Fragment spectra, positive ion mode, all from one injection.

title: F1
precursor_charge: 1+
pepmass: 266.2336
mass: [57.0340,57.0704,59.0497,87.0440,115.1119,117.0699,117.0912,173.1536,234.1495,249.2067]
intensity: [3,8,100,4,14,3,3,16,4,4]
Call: Tentatively Tri(propylene glycol) butyl ether, CCCCOCC(C)OCC(C)OCC(C)O or a related isomer (C13H28O4, [M+NH4]+). Retention 239 s.
Annotated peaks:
  m/z 249.2067 C13H29O4+ (NH3 lost)
  m/z 173.1536 C10H21O2+ (C3H11NO2 lost)
  m/z 115.1119 C7H15O+ (C6H17NO3 lost)
  m/z 59.0497 C3H7O+
  m/z 57.0704 C4H9+
Chance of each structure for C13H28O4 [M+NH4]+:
  Tri(propylene glycol) butyl ether, CCCCOCC(C)OCC(C)OCC(C)O 37%
  3-[3-(3-butoxypropoxy)propoxy]propan-1-ol, CCCCOCCCOCCCOCCCO 14%
  other 49%

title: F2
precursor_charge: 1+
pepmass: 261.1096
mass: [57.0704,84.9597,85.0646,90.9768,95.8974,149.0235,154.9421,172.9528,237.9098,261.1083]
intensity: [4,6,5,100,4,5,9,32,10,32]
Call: Likely inorganic or metal-containing ion. Retention 240 s.

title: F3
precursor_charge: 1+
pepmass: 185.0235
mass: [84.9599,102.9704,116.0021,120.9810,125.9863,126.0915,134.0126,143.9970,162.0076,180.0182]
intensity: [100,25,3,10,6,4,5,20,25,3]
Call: Likely calcium adduct ion: CaC5H9N2O3+. Retention 240 s.

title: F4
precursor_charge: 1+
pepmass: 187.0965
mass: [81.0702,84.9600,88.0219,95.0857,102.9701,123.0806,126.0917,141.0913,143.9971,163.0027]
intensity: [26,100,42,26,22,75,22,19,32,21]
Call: C9H15O4+; most likely C9H14O4 as [M+H]+. No structure assigned. Much of the strong signal is not assigned to this ion. Retention 240 s.

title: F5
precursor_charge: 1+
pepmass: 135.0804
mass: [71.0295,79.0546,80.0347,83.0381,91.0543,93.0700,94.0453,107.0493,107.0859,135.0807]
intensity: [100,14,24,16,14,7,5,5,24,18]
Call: The ion is C9H11O+. Much of the strong signal is not assigned to this ion. Retention 242 s.

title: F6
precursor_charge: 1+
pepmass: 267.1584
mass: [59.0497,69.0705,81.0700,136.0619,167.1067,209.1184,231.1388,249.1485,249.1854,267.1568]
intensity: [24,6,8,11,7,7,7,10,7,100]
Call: Losses from the precursor: H2O to 249.1485. Small ions: 81.0700 C6H9+, 69.0705 C5H9+, 59.0497 C3H7O+. Retention 242 s.

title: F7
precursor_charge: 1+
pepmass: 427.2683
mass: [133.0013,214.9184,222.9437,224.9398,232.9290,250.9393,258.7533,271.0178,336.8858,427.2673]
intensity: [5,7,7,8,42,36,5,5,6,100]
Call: Best ion formula, uncertain: C23H39O7+. A better scan would help confirm this. Retention 244 s.

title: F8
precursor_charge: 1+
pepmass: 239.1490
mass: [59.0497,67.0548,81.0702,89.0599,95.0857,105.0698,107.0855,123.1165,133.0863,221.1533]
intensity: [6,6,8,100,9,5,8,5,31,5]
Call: Likely pentaethylene glycol, OCCOCCOCCOCCOCCO (C10H22O6, [M+H]+). Retention 244 s.
Annotated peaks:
  m/z 133.0863 C6H13O3+ (piece *CCOCCOCCO)
  m/z 123.1165 C9H15+ (CH8O6 lost)
  m/z 107.0855 C8H11+ (C2H12O6 lost)
  m/z 105.0698 C8H9+ (C2H14O6 lost)
  m/z 95.0857 C7H11+ (C3H12O6 lost)
  m/z 89.0599 C4H9O2+ (piece *CCOCCO)
  m/z 81.0702 C6H9+ (C4H14O6 lost)
  m/z 67.0548 C5H7+ (C5H16O6 lost)
  m/z 59.0497 C3H7O+ (C7H16O5 lost)
Chance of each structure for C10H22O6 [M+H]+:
  pentaethylene glycol, OCCOCCOCCOCCOCCO 85%
  other 15%

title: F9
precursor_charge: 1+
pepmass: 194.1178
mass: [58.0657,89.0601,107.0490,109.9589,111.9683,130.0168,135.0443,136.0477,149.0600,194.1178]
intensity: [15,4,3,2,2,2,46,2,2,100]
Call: Tentatively (4-carboxyphenyl)methyl-trimethylazanium, C[N+](C)(C)Cc1ccc(C(=O)O)cc1 (C11H16NO2, [M]+). Retention 245 s.
Annotated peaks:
  m/z 194.1178 precursor
  m/z 135.0443 C8H7O2+ (C3H9N lost)
  m/z 107.0490 C7H7O+ (C4H9NO lost)
  m/z 58.0657 C3H8N+ (C8H8O2 lost)
Chance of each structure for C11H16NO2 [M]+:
  (4-carboxyphenyl)methyl-trimethylazanium, C[N+](C)(C)Cc1ccc(C(=O)O)cc1 56%
  (3-carboxyphenyl)methyl-trimethylazanium, C[N+](C)(C)Cc1cccc(C(=O)O)c1 6%
  other 38%

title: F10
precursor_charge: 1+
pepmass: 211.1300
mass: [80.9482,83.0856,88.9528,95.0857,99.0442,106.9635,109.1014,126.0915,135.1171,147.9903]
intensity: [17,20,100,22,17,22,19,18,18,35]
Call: Best ion formula, uncertain: C10H20NaO3+. The call may need more than this one scan. Much of the strong signal is not assigned to this ion. Retention 247 s.

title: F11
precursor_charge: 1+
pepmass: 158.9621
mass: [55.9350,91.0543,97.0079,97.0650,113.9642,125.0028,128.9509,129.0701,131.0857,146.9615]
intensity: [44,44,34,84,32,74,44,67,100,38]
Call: Likely iron adduct ion: FeC3H5NO3+. Retention 248 s.

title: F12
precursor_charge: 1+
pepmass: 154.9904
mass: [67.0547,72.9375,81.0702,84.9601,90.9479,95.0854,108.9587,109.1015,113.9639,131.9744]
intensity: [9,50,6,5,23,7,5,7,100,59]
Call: Likely inorganic or metal-containing ion. Retention 250 s.

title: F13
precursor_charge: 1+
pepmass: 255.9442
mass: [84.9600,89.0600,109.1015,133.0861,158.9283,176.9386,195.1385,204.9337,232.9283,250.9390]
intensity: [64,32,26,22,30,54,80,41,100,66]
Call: Likely inorganic or metal-containing ion. A better scan would help confirm this. Retention 250 s.

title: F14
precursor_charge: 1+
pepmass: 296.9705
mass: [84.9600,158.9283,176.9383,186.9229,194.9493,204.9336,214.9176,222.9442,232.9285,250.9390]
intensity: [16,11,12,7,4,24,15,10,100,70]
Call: Likely inorganic or metal-containing ion. Retention 250 s.

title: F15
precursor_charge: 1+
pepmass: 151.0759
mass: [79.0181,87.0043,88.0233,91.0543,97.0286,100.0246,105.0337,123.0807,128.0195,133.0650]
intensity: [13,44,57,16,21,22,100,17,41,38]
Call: C9H11O2+; most likely C9H10O2 as [M+H]+. No structure assigned. Retention 251 s.
Annotated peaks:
  m/z 133.0650 C9H9O+ (H2O lost)
  m/z 123.0807 C8H11O+ (CO lost)
  m/z 105.0337 C7H5O+ (C2H6O lost)
  m/z 97.0286 C5H5O2+ (C4H6 lost)
  m/z 91.0543 C7H7+ (C2H4O2 lost)
  m/z 79.0181 C5H3O+ (C4H8O lost)
Chance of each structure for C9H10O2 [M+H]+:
  Hydrocinnamic acid, O=C(O)CCc1ccccc1 13%
  Phenylacetylcarbinol, CC(=O)C(O)c1ccccc1 11%
  Benzyl acetate, CC(=O)OCc1ccccc1 4%
  other 72%

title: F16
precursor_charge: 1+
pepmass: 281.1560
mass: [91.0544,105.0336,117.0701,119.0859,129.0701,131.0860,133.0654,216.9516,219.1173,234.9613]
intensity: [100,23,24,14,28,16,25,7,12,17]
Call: Small ions: 131.0860 C10H11+, 119.0859 C9H11+, 117.0701 C9H9+, 91.0544 C7H7+. Commonly read as 91.0544 (benzyl or tropylium), though other structures fit. Retention 253 s.

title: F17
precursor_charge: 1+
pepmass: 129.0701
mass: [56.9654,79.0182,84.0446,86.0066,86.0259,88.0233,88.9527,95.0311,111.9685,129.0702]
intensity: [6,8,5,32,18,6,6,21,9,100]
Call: Best ion formula, uncertain: C10H9+. Retention 254 s.

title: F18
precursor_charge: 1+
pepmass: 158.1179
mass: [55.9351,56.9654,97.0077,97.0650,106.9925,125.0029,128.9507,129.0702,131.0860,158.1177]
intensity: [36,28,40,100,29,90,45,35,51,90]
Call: The ion is C8H16NO2+. Retention 255 s.

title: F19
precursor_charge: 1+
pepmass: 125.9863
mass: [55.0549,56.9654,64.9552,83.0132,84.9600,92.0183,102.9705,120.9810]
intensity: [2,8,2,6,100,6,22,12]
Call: Likely calcium adduct ion: CaC3H4NO2+. Retention 256 s.

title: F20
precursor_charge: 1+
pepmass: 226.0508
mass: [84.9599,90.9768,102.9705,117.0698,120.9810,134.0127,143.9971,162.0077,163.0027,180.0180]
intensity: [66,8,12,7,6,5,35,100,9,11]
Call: Likely calcium adduct ion: CaC7H12N3O3+. Retention 256 s.

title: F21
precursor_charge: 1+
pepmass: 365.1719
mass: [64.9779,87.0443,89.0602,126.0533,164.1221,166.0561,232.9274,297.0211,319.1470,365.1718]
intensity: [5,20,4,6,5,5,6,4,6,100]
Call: Best ion formula, uncertain: C18H30KO5+. This ion alone may not settle the call. Retention 257 s.

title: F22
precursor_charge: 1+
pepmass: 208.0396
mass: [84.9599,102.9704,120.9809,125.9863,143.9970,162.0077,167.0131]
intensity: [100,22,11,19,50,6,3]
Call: Likely calcium adduct ion: CaC7H10N3O2+. Retention 258 s.

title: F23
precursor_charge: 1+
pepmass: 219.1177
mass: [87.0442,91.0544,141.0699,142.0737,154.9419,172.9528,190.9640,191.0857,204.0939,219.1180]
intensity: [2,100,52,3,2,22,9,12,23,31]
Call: Best ion formula, uncertain: C17H15+. This ion alone may not settle the call. Retention 258 s.
Annotated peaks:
  m/z 219.1180 precursor
  m/z 204.0939 C16H12+•
  m/z 191.0857 C15H11+ (C2H4 lost)
  m/z 141.0699 C11H9+ (C6H6 lost)
  m/z 91.0544 C7H7+ (C10H8 lost)

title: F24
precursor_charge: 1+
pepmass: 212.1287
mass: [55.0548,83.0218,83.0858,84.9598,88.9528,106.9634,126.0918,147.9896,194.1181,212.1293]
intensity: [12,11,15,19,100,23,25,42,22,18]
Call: Best ion formula, uncertain: C11H18NO3+. Much of the strong signal is not assigned to this ion. Retention 259 s.

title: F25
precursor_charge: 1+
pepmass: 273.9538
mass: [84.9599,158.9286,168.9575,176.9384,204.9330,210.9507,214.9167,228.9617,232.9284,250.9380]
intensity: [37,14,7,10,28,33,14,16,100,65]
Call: Likely inorganic or metal-containing ion. Retention 259 s.

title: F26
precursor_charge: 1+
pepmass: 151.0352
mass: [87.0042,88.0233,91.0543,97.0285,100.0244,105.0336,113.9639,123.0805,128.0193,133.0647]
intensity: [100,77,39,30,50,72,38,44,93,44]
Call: Unknown. Retention 259 s.

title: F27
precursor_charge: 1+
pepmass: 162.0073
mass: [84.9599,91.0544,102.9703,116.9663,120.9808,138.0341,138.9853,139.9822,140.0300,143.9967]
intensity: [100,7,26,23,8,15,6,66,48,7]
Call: Likely inorganic or metal-containing ion. Retention 262 s.

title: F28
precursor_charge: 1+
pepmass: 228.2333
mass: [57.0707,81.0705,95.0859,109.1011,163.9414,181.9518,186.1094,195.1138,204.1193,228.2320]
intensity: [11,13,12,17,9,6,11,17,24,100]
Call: The ion is C14H30NO+. Retention 262 s.

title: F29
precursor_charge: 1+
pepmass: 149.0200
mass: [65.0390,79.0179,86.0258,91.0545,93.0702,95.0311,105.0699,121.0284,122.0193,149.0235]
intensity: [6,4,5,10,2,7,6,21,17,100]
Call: Small ions: 79.0179 C5H3O+, 65.0390 C5H5+. Retention 263 s.

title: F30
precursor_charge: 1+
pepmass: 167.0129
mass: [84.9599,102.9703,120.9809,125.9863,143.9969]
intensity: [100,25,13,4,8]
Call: Likely inorganic or metal-containing ion. Retention 263 s.

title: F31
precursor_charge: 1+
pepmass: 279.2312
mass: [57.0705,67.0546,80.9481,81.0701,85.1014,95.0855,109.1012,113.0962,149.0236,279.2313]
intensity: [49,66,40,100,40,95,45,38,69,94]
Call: Tentatively the lipid FA 18:2;O (C18H32O3, [M+H-H2O]+). Retention 263 s.
Annotated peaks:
  m/z 279.2313 precursor
  m/z 113.0962 C7H13O+ (C11H18O lost)
  m/z 109.1012 C8H13+ (C10H18O2 lost)
  m/z 95.0855 C7H11+ (C11H20O2 lost)
  m/z 85.1014 C6H13+ (C12H18O2 lost)
  m/z 81.0701 C6H9+ (C12H22O2 lost)
  m/z 67.0546 C5H7+
  m/z 57.0705 C4H9+

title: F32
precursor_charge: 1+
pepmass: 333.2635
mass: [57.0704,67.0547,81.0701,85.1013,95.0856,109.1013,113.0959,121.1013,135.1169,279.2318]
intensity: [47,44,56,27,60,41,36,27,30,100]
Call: C18H37O5+; most likely C18H36O5 as [M+H]+. No structure assigned. Retention 264 s.
Annotated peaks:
  m/z 279.2318 C18H31O2+ (3 H2O lost)
  m/z 135.1169 C10H15+ (C8H22O5 lost)
  m/z 121.1013 C9H13+
  m/z 113.0959 C7H13O+
  m/z 109.1013 C8H13+
  m/z 95.0856 C7H11+
  m/z 85.1013 C6H13+
  m/z 81.0701 C6H9+
  m/z 67.0547 C5H7+
  m/z 57.0704 C4H9+
Chance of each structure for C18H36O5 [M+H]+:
  9,11,12-trihydroxyoctadecanoic acid, CCCCCCC(O)C(O)CC(O)CCCCCCCC(=O)O 9%
  10,11,12-trihydroxyoctadecanoic acid, CCCCCCC(O)C(O)C(O)CCCCCCCCC(=O)O 6%
  9,10,12-trihydroxyoctadecanoic acid, CCCCCCC(O)CC(O)C(O)CCCCCCCC(=O)O 5%
  other 80%

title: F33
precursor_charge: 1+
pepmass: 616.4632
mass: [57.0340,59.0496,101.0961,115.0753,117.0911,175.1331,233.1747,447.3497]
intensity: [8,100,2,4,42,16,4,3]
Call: Likely PPG (10), CC(O)COC(C)COC(C)COC(C)COC(C)COC(C)COC(C)COC(C)COC(C)COC(C)CO (C30H62O11, [M+NH4]+). Retention 265 s.
Annotated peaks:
  m/z 233.1747 C12H25O4+
  m/z 175.1331 C9H19O3+
  m/z 117.0911 C6H13O2+
  m/z 115.0753 C6H11O2+
  m/z 59.0496 C3H7O+
  m/z 57.0340 C3H5O+
Chance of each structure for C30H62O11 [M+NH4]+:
  PPG (10), CC(O)COC(C)COC(C)COC(C)COC(C)COC(C)COC(C)COC(C)COC(C)COC(C)CO 81%
  CC(O)COC(C)COC(C)COC(C)COC(C)COCC(C)OCC(C)OCC(C)OCC(C)OCC(C)O 6%
  other 13%

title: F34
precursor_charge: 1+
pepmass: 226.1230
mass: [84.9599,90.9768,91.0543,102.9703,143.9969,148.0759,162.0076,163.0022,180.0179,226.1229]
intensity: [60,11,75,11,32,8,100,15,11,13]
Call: Best ion formula, uncertain: C15H16NO+. Much of the strong signal is not assigned to this ion. Retention 266 s.

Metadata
Species: Homo sapiens
Mass spectrometer: Q Exactive
Study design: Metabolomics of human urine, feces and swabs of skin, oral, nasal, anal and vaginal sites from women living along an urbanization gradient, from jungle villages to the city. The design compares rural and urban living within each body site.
Sample metadata: run type: standard; material: standard mix of compounds; method: C18 positive ESI, Q Exactive
Dataset: Amerindians UrbanizationGradient
Accession: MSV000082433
